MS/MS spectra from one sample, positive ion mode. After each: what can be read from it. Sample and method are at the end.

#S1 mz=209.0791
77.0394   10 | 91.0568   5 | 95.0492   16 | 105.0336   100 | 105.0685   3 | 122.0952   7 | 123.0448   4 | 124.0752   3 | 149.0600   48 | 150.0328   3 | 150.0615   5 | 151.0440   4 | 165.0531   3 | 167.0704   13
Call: Ion formula probably C9H14NaO4+. A better scan would help confirm this. (p = 0.65). RT 0.9 min.
Annotated peaks: 77.0394 = C6H5+; 95.0492 = C6H7O+; 105.0336 = C7H5O+; 123.0448 = C7H7O2+ loss of C2H7NaO2; 149.0600 = C9H9O2+ loss of H5NaO2; 167.0704 = C9H11O3+ loss of H3NaO

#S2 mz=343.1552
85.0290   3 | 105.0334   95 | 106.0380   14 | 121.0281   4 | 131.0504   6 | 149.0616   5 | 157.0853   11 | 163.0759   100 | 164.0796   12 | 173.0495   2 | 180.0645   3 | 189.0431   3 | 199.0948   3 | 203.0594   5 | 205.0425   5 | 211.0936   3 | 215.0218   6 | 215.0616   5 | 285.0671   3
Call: Tentatively Di(propylene glycol) dibenzoate, CC(COCC(C)OC(=O)c1ccccc1)OC(=O)c1ccccc1 (C20H22O5, [M+H]+). Likely class: Benzene and substituted derivatives. (p = 0.59). RT 0.8 min.
Ranked candidates for C20H22O5 [M+H]+: Di(propylene glycol) dibenzoate, CC(COCC(C)OC(=O)c1ccccc1)OC(=O)c1ccccc1: 0.59; 2-(2-benzoyloxypropoxy)propyl benzoate, CC(COC(=O)c1ccccc1)OCC(C)OC(=O)c1ccccc1: 0.11; 3-(3-benzoyloxypropoxy)propyl benzoate, O=C(OCCCOCCCOC(=O)c1ccccc1)c1ccccc1: 0.10; 2-(1-benzoyloxypropan-2-yloxy)propyl benzoate, CC(COC(=O)c1ccccc1)OC(C)COC(=O)c1ccccc1: 0.09; none of these: 0.11
Annotated peaks: 105.0334 = C7H5O+; 131.0504 = C9H7O+; 149.0616 = C9H9O2+; 157.0853 = C8H13O3+; 163.0759 = C10H11O2+

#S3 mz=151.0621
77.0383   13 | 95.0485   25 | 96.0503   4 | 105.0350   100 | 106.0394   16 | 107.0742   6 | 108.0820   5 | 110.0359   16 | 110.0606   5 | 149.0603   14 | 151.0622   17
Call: C6H7N4O+; most likely C6H6N4O as [M+H]+. No structure assigned. Much of the strong signal is not assigned to this ion. RT 0.5 min.

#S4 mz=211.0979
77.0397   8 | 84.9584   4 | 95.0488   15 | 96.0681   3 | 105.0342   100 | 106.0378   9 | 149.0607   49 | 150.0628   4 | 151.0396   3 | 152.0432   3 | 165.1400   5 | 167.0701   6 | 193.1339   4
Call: Likely 2-(2-Hydroxyethoxy)ethyl benzoate, O=C(OCCOCCO)c1ccccc1 (C11H14O4, [M+H]+). Likely class: Benzene and substituted derivatives. (p = 0.74). RT 1.8 min.
Ranked candidates for C11H14O4 [M+H]+: 2-(2-Hydroxyethoxy)ethyl benzoate, O=C(OCCOCCO)c1ccccc1: 0.74; none of these: 0.26
Annotated peaks: 77.0397 = C6H5+ phenyl; 95.0488 = C6H7O+; 105.0342 = C7H5O+ benzoyl; 149.0607 = C9H9O2+ (piece *CCOC(=O)c1ccccc1); 167.0701 = C9H11O3+ loss of C2H4O

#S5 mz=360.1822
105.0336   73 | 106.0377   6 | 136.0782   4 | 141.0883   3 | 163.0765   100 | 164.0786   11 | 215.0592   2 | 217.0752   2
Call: Tentatively Di(propylene glycol) dibenzoate, CC(COCC(C)OC(=O)c1ccccc1)OC(=O)c1ccccc1 (C20H22O5, [M+NH4]+). Likely class: Benzene and substituted derivatives. (p = 0.63). RT 1.2 min.
Ranked candidates for C20H22O5 [M+NH4]+: Di(propylene glycol) dibenzoate, CC(COCC(C)OC(=O)c1ccccc1)OC(=O)c1ccccc1: 0.63; 2-(2-benzoyloxypropoxy)propyl benzoate, CC(COC(=O)c1ccccc1)OCC(C)OC(=O)c1ccccc1: 0.14; 2-(1-benzoyloxypropan-2-yloxy)propyl benzoate, CC(COC(=O)c1ccccc1)OC(C)COC(=O)c1ccccc1: 0.06; 3-(3-benzoyloxypropoxy)propyl benzoate, O=C(OCCCOCCCOC(=O)c1ccccc1)c1ccccc1: 0.04; none of these: 0.13
Annotated peaks: 105.0336 = C7H5O+; 163.0765 = C10H11O2+

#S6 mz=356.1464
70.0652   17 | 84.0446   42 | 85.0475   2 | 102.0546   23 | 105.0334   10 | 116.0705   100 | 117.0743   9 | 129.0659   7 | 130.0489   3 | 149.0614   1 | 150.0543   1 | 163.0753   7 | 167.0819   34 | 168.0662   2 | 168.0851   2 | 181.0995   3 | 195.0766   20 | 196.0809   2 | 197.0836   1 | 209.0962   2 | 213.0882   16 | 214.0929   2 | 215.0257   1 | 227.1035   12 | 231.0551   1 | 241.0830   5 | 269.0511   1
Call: C15H22N3O7+; most likely C15H21N3O7 as [M+H]+. No structure assigned. (p = 0.71). RT 0.8 min.
Ranked candidates: Glu-Glu-Pro, NC(CCC(=O)O)C(=O)NC(CCC(=O)O)C(=O)N1CCCC1C(=O)O as [M+H-H2O]+: 0.18; O=C(O)CCC(NC(=O)C1CCC(=O)N1)C(=O)N1CCCC1C(=O)O as [M+H]+ (in silico): 0.13; none of these: 0.69
Annotated peaks: 70.0652 = C4H8N+; 84.0446 = C4H6NO+; 102.0546 = C4H8NO2+; 105.0334 = C7H5O+; 116.0705 = C5H10NO2+; 129.0659 = C5H9N2O2+; 163.0753 = C10H11O2+; 167.0819 = C8H11N2O2+; 195.0766 = C9H11N2O3+; 213.0882 = C9H13N2O4+; 227.1035 = C10H15N2O4+; 241.0830 = C10H13N2O5+

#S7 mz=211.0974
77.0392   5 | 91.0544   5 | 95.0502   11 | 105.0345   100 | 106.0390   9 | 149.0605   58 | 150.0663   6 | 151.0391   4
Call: Likely 2-(2-Hydroxyethoxy)ethyl benzoate, O=C(OCCOCCO)c1ccccc1 (C11H14O4, [M+H]+). Likely class: Benzene and substituted derivatives. (p = 0.75). RT 1.1 min.
Ranked candidates for C11H14O4 [M+H]+: 2-(2-Hydroxyethoxy)ethyl benzoate, O=C(OCCOCCO)c1ccccc1: 0.75; none of these: 0.25
Annotated peaks: 77.0392 = C6H5+ phenyl; 91.0544 = C7H7+; 95.0502 = C6H7O+; 105.0345 = C7H5O+ benzoyl; 149.0605 = C9H9O2+ (piece *CCOC(=O)c1ccccc1); 151.0391 = C8H7O3+ loss of C3H8O

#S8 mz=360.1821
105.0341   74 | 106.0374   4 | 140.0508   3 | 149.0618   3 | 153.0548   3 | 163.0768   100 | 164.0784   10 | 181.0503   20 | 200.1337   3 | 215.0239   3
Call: Tentatively Di(propylene glycol) dibenzoate, CC(COCC(C)OC(=O)c1ccccc1)OC(=O)c1ccccc1 (C20H22O5, [M+NH4]+). Likely class: Benzene and substituted derivatives. (p = 0.62). RT 1.8 min.
Ranked candidates for C20H22O5 [M+NH4]+: Di(propylene glycol) dibenzoate, CC(COCC(C)OC(=O)c1ccccc1)OC(=O)c1ccccc1: 0.62; 2-(2-benzoyloxypropoxy)propyl benzoate, CC(COC(=O)c1ccccc1)OCC(C)OC(=O)c1ccccc1: 0.14; 2-(1-benzoyloxypropan-2-yloxy)propyl benzoate, CC(COC(=O)c1ccccc1)OC(C)COC(=O)c1ccccc1: 0.06; 3-(3-benzoyloxypropoxy)propyl benzoate, O=C(OCCCOCCCOC(=O)c1ccccc1)c1ccccc1: 0.04; none of these: 0.14
Annotated peaks: 105.0341 = C7H5O+; 163.0768 = C10H11O2+; 181.0503 = C9H9O4+

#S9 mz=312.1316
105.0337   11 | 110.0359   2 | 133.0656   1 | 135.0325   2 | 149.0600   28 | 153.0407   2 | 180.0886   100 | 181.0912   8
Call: [M+H]+ of C12H17N5O5; a weak lead is N2,N2-Dimethylguanosine, CN(C)c1nc2c(ncn2C2OC(CO)C(O)C2O)c(=O)[nH]1 or something close to it. (p = 0.55). RT 0.6 min.
Ranked candidates for C12H17N5O5 [M+H]+: N2,N2-Dimethylguanosine, CN(C)c1nc2c(ncn2C2OC(CO)C(O)C2O)c(=O)[nH]1: 0.48; none of these: 0.52
Annotated peaks: 105.0337 = C7H5O+; 149.0600 = C9H9O2+; 180.0886 = C7H10N5O+

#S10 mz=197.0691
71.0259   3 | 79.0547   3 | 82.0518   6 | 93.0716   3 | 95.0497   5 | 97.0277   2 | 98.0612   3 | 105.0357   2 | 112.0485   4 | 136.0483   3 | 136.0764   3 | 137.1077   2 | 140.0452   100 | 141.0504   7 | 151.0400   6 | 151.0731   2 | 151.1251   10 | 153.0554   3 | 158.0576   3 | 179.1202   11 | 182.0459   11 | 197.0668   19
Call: C7H9N4O3+; most likely C7H8N4O3 as [M+H]+. No structure assigned. A better scan would help confirm this. (p = 0.74). RT 0.9 min.
Ranked candidates for C7H8N4O3 [M+H]+: 1,7-dimethyluric acid, Cn1c(=O)[nH]c2[nH]c(=O)n(C)c2c1=O: 0.33; COc1nc2[nH]c(O)nc2c(=O)n1C (in silico): 0.04; 1,9-dimethyluric acid, Cn1c(=O)[nH]c2c([nH]c(=O)n2C)c1=O: 0.03; none of these: 0.60
Annotated peaks: 140.0452 = C5H6N3O2+ loss of C2H3NO; 197.0668 = C7H9N4O3+ precursor

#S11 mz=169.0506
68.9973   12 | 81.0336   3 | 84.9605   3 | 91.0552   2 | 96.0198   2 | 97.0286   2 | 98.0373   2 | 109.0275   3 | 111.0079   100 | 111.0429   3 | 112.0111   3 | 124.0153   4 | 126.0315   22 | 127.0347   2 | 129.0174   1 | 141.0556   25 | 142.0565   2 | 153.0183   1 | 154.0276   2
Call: Tentatively 2,6-Dimethoxyquinone, COC1=CC(=O)C=C(OC)C1=O (C8H8O4, [M+H]+). Likely class: Organooxygen compounds. (p = 0.60). RT 1.8 min.
Ranked candidates for C8H8O4 [M+H]+: 2,6-Dimethoxyquinone, COC1=CC(=O)C=C(OC)C1=O: 0.60; 2,5-Dimethoxy-1,4-benzoquinone, COC1=CC(=O)C(OC)=CC1=O: 0.14; 4,5-dimethoxycyclohexa-3,5-diene-1,2-dione, COC1=CC(=O)C(=O)C=C1OC: 0.05; 3,5-dimethoxycyclohexa-3,5-diene-1,2-dione, COC1=CC(=O)C(=O)C(OC)=C1: 0.04; none of these: 0.17
Annotated peaks: 68.9973 = C3HO2+; 111.0079 = C5H3O3+ loss of C3H6O; 141.0556 = C7H9O3+ loss of CO

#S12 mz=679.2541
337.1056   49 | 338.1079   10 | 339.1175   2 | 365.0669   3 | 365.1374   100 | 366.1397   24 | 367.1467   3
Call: Ranked ion formulas (unconfirmed): C40H39O10+, score 0.21. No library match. RT 1.3 min.

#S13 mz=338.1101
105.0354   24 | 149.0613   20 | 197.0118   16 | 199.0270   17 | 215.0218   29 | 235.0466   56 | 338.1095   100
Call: Ion formula probably C18H18NaO5+. The selected precursor is its M+1 isotope peak. RT 2.0 min.

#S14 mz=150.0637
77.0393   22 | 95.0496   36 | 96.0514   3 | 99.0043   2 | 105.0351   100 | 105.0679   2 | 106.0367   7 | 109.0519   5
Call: Ion formula C9H9O2+; adduct and structure open. The selected precursor is its M+1 isotope peak. (p = 0.97). RT 1.7 min.

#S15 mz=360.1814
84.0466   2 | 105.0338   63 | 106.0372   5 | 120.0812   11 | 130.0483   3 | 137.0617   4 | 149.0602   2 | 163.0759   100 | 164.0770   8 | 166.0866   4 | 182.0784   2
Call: Tentatively Di(propylene glycol) dibenzoate, CC(COCC(C)OC(=O)c1ccccc1)OC(=O)c1ccccc1 (C20H22O5, [M+NH4]+). Likely class: Benzene and substituted derivatives. (p = 0.62). RT 0.6 min.
Ranked candidates for C20H22O5 [M+NH4]+: Di(propylene glycol) dibenzoate, CC(COCC(C)OC(=O)c1ccccc1)OC(=O)c1ccccc1: 0.62; 2-(2-benzoyloxypropoxy)propyl benzoate, CC(COC(=O)c1ccccc1)OCC(C)OC(=O)c1ccccc1: 0.14; 2-(1-benzoyloxypropan-2-yloxy)propyl benzoate, CC(COC(=O)c1ccccc1)OC(C)COC(=O)c1ccccc1: 0.06; 3-(3-benzoyloxypropoxy)propyl benzoate, O=C(OCCCOCCCOC(=O)c1ccccc1)c1ccccc1: 0.04; none of these: 0.14
Annotated peaks: 105.0338 = C7H5O+; 163.0759 = C10H11O2+

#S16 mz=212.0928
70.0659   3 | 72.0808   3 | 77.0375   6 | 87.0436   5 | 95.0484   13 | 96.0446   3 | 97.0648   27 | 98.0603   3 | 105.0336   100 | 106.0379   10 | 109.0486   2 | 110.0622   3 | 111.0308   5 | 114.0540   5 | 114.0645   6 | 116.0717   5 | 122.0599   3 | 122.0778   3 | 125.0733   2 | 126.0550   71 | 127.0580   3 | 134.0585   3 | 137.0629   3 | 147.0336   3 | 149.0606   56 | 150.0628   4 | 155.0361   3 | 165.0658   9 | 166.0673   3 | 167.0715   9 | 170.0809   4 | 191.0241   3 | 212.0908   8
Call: Ion formula C10H14NO4+; adduct and structure open. A better scan would help confirm this. (p = 0.93). RT 0.5 min.
Annotated peaks: 77.0375 = C6H5+; 87.0436 = C4H7O2+; 95.0484 = C6H7O+; 97.0648 = C6H9O+; 105.0336 = C7H5O+; 114.0540 = C5H8NO2+ loss of C5H6O2; 116.0717 = C5H10NO2+ loss of C5H4O2; 126.0550 = C6H8NO2+ loss of C4H6O2; 149.0606 = C9H9O2+ loss of CH5NO2; 167.0715 = C9H11O3+ loss of CH3NO; 170.0809 = C8H12NO3+ loss of C2H2O; 212.0908 = C10H14NO4+ precursor

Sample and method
Source: Homo sapiens
MS platform: maXis
Preparation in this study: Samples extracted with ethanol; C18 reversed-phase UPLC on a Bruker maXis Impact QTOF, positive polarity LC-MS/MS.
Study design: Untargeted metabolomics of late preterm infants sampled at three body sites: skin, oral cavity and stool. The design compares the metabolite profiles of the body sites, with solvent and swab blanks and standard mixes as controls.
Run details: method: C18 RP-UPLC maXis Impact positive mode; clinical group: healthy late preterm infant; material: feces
